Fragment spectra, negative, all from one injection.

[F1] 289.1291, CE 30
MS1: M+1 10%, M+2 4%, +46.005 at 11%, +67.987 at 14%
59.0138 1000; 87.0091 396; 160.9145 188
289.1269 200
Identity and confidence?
Tentative composition C13H21O7-. Elutes at 26.9 min.
Fragment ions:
- 59.0138 = C2H3O2-
- 87.0091 = C3H3O3-
- 289.1269 = precursor

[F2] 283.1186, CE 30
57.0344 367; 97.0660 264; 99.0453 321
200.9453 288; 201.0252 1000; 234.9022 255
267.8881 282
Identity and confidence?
Tentative composition C14H19O6-. Another ion of the same compound would help confirm this. The spectrum may be mixed. Elutes at 26.9 min.

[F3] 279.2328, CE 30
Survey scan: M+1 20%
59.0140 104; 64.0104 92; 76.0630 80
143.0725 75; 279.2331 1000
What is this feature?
The ion is C18H31O2-. A better scan would help confirm this. Elutes at 26.9 min.

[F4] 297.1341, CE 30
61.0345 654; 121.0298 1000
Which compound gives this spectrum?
Tentative composition C15H21O6-. A better scan would help confirm this. The spectrum may be mixed. Elutes at 26.9 min.
Fragment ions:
- 121.0298 = C7H5O2-

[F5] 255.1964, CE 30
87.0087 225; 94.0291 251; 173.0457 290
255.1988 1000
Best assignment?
Tentative composition C15H27O3-. A better scan would help confirm this. The spectrum may be mixed. Elutes at 26.9 min.

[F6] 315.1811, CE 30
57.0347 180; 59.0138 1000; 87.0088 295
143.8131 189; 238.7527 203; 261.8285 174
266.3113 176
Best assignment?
Tentative composition C16H27O6-. The spectrum may be mixed. Elutes at 26.9 min.
Fragment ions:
- 57.0347 = C3H5O-
- 59.0138 = C2H3O2-
- 87.0088 = C3H3O3-

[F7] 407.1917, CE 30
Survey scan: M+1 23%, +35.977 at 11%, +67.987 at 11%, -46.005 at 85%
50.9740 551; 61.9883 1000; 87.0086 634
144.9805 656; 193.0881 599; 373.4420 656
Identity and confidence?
Tentative composition C18H31O10-. A better scan would help confirm this. Much of the strong signal is not assigned to this ion. Elutes at 26.9 min.

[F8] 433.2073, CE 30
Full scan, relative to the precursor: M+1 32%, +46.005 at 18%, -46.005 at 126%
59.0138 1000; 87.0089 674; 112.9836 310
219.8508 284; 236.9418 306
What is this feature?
Tentative composition C20H33O10-. Elutes at 26.9 min.
Fragment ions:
- 59.0138 = C2H3O2-
- 87.0089 = C3H3O3-

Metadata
Organism or sample type: Caenorhabditis elegans
Mass spectrometer: Thermo Orbitrap ID-X Tribrid
Preparation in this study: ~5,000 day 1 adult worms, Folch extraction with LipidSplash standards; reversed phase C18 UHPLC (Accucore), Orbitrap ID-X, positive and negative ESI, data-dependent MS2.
Run details: time: day 1 adult; genotype: wild type; method: negative mode lipidomics, C18; medium: NGM plates with OP50, 51 mM NaCl; material: whole worms (day 1 adults)
Project: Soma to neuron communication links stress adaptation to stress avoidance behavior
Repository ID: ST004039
